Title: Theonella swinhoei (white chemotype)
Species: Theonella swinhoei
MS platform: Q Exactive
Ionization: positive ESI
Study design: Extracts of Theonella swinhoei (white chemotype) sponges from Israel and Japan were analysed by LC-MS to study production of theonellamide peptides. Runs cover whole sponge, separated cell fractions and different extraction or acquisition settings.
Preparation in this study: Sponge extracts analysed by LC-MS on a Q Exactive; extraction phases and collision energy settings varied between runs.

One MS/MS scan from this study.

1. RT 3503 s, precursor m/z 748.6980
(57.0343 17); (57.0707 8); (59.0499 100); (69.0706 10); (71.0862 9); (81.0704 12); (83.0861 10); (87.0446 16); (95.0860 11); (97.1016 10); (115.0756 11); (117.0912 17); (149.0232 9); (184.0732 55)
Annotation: Low-mass fragments fit 117.0912 C6H13O2+, 115.0756 C6H11O2+, 97.1016 C7H13+, 95.0860 C7H11+, 87.0446 C4H7O2+, 83.0861 C6H11+, 81.0704 C6H9+, 71.0862 C5H11+, 69.0706 C5H9+, 59.0499 C3H7O+, 57.0707 C4H9+, 57.0343 C3H5O+.
